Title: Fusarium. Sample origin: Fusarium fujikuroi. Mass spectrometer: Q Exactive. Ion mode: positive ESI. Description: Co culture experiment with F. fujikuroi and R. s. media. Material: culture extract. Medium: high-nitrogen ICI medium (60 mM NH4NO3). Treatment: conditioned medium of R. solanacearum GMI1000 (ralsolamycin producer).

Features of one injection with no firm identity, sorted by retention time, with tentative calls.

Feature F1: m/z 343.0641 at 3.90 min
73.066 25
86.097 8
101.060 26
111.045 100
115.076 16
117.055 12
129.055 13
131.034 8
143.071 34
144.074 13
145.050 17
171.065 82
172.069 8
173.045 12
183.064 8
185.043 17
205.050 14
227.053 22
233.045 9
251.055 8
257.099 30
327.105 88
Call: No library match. Formula: undetermined. Small ions: 129.055 C6H9O3+, 117.055 C5H9O3+, 115.076 C6H11O2+, 111.045 C6H7O2+, 101.060 C5H9O2+, 86.097 C5H12N+.

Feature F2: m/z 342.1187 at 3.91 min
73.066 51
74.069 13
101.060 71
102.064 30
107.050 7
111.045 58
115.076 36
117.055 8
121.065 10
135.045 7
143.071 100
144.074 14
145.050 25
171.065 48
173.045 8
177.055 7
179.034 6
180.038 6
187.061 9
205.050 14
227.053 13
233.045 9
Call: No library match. Ranked ion formulas (unconfirmed): C15H20NO8+ 0.44. Small ions: 121.065 C8H9O+, 117.055 C5H9O3+, 115.076 C6H11O2+, 111.045 C6H7O2+, 107.050 C7H7O+, 101.060 C5H9O2+.

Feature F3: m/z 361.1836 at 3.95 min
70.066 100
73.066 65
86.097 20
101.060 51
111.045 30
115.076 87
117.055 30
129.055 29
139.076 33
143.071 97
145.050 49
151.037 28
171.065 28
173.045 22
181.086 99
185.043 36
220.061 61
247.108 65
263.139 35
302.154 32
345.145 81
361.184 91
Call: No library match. Formula: undetermined. Small ions: 129.055 C6H9O3+, 117.055 C5H9O3+, 115.076 C6H11O2+, 111.045 C6H7O2+, 101.060 C5H9O2+, 86.097 C5H12N+. Commonly read as 86.097 (leucine or isoleucine immonium), though other structures fit.

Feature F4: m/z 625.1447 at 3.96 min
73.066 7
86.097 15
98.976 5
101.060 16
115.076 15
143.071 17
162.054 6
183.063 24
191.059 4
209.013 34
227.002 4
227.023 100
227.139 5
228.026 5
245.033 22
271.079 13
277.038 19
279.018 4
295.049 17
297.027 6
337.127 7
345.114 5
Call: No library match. Formula: undetermined. Small ions: 115.076 C6H11O2+, 101.060 C5H9O2+, 86.097 C5H12N+, 73.066 C4H9O+. Commonly read as 86.097 (leucine or isoleucine immonium), though other structures fit.

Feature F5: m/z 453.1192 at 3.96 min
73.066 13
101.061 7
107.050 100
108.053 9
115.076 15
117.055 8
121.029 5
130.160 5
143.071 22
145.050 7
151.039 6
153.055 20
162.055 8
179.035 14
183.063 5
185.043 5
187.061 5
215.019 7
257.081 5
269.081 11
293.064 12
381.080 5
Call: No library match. Formula: undetermined. Small ions: 117.055 C5H9O3+, 115.076 C6H11O2+, 107.050 C7H7O+, 101.061 C5H9O2+.

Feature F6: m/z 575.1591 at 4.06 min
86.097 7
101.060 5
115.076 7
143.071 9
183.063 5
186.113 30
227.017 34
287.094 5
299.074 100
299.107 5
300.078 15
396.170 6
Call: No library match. Formula: undetermined. Small ions: 115.076 C6H11O2+, 86.097 C5H12N+.

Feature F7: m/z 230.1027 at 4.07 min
69.071 34 C5H9+
71.050 26 C4H7O+
73.066 100 C4H9O+
85.029 12 C4H5O2+
86.061 65 C4H8NO+
86.097 36 C5H12N+
87.045 14 C4H7O2+
99.045 12 C5H7O2+
101.024 13 C4H5O3+
101.060 44 C5H9O2+
113.060 16 C6H9O2+
115.076 14 C6H11O2+
116.035 16 C4H6NO3+
117.055 12 C5H9O3+
120.081 25 C8H10N+
128.035 16 C5H6NO3+
143.071 51
163.087 13
171.102 24 C9H15O3+ loss of CHNO2
184.097 99 C9H14NO3+ loss of CH2O2
191.082 21
213.112 23
Call: Tentative composition C10H16NO5+. Confidence 0.83.

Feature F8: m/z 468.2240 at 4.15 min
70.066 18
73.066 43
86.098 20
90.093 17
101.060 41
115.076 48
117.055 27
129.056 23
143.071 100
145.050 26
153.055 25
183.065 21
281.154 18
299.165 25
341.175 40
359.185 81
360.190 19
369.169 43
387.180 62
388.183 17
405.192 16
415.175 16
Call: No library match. Formula: undetermined. Small ions: 129.056 C6H9O3+, 117.055 C5H9O3+, 115.076 C6H11O2+, 101.060 C5H9O2+.

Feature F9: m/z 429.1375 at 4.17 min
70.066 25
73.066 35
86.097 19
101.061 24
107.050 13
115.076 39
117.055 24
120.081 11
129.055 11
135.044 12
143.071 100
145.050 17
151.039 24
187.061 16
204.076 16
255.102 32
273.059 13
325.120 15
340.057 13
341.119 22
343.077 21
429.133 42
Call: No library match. Formula: undetermined. Small ions: 129.055 C6H9O3+, 120.081 C8H10N+, 117.055 C5H9O3+, 115.076 C6H11O2+, 107.050 C7H7O+, 101.061 C5H9O2+, 86.097 C5H12N+. Commonly read as 86.097 (leucine or isoleucine immonium), though other structures fit.

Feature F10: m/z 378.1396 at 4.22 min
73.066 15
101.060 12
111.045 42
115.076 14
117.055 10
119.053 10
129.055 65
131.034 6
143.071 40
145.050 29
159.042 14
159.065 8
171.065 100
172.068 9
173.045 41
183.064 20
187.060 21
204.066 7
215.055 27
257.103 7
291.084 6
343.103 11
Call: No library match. Formula: undetermined. Precursor loses H2O + NH3 to 343.103. Small ions: 131.034 C5H7O4+, 129.055 C6H9O3+, 117.055 C5H9O3+, 115.076 C6H11O2+, 111.045 C6H7O2+, 101.060 C5H9O2+.

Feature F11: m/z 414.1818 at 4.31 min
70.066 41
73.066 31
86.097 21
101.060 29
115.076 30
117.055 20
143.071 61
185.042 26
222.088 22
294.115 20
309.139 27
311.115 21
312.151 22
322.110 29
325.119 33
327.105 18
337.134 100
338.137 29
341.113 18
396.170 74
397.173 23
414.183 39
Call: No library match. Ranked ion formulas (unconfirmed): C25H24N3O3+ 0.12. Small ions: 117.055 C5H9O3+, 115.076 C6H11O2+, 101.060 C5H9O2+, 86.097 C5H12N+. Commonly read as 86.097 (leucine or isoleucine immonium), though other structures fit.

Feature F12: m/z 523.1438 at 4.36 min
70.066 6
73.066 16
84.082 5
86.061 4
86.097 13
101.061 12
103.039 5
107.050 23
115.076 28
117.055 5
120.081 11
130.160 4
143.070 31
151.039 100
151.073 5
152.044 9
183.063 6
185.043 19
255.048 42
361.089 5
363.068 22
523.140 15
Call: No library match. Formula: undetermined. Small ions: 120.081 C8H10N+, 117.055 C5H9O3+, 115.076 C6H11O2+, 107.050 C7H7O+, 101.061 C5H9O2+, 86.097 C5H12N+, 84.082 C5H10N+, 73.066 C4H9O+.

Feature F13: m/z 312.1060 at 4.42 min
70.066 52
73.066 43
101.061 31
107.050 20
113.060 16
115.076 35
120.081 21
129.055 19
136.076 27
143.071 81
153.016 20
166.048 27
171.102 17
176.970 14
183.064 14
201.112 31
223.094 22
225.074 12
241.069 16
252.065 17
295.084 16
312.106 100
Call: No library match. Formula: undetermined. Precursor loses C5H7NO3 to 183.064, C6H10O4 to 166.048. Small ions: 136.076 C8H10NO+, 129.055 C6H9O3+, 120.081 C8H10N+, 115.076 C6H11O2+, 113.060 C6H9O2+, 107.050 C7H7O+, 101.061 C5H9O2+. Commonly read as 136.076 (tyrosine immonium), 120.081 (phenylalanine immonium), though other structures fit.

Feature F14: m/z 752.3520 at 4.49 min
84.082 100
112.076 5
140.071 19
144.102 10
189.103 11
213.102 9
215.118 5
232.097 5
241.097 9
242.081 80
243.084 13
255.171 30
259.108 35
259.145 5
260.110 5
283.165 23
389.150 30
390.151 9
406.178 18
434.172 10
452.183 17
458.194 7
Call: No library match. Ranked ion formulas (unconfirmed): C41H51N3NaO9+ 0.18. Small ions: 112.076 C6H10NO+, 84.082 C5H10N+. Commonly read as 84.082 (lysine or pipecolate immonium), though other structures fit.

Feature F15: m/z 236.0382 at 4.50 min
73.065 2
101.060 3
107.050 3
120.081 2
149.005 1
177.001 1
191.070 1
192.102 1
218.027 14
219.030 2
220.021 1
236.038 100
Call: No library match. Ranked ion formulas (unconfirmed): C11H10NO3S+ 0.79. Top candidate: [M+H]+ of C11H9NO3S. Assuming C11H10NO3S+: assigned ions: 218.027 C11H8NO2S+, 177.001 C9H5O2S+, 149.005 C8H5OS+, 120.081 C8H10N+, 107.050 C7H7O+.

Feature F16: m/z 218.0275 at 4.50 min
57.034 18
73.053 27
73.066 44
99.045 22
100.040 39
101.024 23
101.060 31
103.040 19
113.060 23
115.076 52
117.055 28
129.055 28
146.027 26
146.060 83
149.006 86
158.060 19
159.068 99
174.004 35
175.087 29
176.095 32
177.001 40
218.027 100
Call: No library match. Formula: undetermined.

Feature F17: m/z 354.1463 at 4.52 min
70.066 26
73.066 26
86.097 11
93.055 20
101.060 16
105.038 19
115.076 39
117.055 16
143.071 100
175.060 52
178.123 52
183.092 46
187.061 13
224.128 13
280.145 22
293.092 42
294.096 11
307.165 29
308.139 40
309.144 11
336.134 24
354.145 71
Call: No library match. Ranked ion formulas (unconfirmed): C16H21FN3O5+ 0.72. Top candidate: [M+H]+ of C16H20FN3O5. Assuming C16H21FN3O5+: main product ions: 224.128 C12H18NO3+, 187.061 C8H11O5+, 183.092 C12H11N2+, 178.123 C11H16NO+, 175.060 C7H11O5+, 117.055 C5H9O3+, 115.076 C6H11O2+, 101.060 C5H9O2+, 93.055 C3H9O3+, 86.097 C5H12N+, 73.066 C4H9O+, 70.066 C4H8N+.

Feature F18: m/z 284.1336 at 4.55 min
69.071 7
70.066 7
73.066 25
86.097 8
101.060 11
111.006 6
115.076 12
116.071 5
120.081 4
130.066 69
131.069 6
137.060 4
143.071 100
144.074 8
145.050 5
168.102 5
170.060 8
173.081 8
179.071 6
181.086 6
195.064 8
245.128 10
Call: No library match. Ranked ion formulas (unconfirmed): C10H22NO8+ 0.46. Small ions: 115.076 C6H11O2+, 101.060 C5H9O2+, 86.097 C5H12N+.

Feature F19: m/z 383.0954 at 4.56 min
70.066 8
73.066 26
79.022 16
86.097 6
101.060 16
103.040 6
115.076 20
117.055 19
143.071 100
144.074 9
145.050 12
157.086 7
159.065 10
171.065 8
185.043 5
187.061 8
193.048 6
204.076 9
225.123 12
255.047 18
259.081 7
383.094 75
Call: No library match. Formula: undetermined. Small ions: 157.086 C8H13O3+, 117.055 C5H9O3+, 115.076 C6H11O2+, 103.040 C4H7O3+, 101.060 C5H9O2+, 86.097 C5H12N+.

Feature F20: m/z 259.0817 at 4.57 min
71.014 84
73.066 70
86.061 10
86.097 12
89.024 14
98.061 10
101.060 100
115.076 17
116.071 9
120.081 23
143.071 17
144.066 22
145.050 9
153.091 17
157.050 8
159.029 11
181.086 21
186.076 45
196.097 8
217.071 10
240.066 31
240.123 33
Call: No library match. Formula: undetermined. Small ions: 120.081 C8H10N+, 116.071 C5H10NO2+, 115.076 C6H11O2+, 101.060 C5H9O2+, 98.061 C5H8NO+, 89.024 C3H5O3+, 86.061 C4H8NO+. Commonly read as 120.081 (phenylalanine immonium), though other structures fit.

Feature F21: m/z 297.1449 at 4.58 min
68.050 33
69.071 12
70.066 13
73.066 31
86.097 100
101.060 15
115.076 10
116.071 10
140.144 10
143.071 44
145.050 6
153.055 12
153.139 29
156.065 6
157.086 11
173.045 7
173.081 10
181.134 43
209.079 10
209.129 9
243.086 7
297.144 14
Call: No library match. Ranked ion formulas (unconfirmed): C14H21N2O5+ 0.12. Small ions: 153.139 C9H17N2+, 140.144 C9H18N+, 116.071 C5H10NO2+, 115.076 C6H11O2+, 101.060 C5H9O2+, 86.097 C5H12N+. Commonly read as 86.097 (leucine or isoleucine immonium), though other structures fit.

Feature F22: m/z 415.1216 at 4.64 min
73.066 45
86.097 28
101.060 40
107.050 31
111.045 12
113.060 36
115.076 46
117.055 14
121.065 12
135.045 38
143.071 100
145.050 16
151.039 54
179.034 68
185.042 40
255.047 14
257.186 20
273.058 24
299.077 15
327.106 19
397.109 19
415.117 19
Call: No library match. Formula: undetermined. Small ions: 121.065 C8H9O+, 117.055 C5H9O3+, 115.076 C6H11O2+, 113.060 C6H9O2+, 111.045 C6H7O2+, 107.050 C7H7O+, 101.060 C5H9O2+, 86.097 C5H12N+. Commonly read as 86.097 (leucine or isoleucine immonium), though other structures fit.
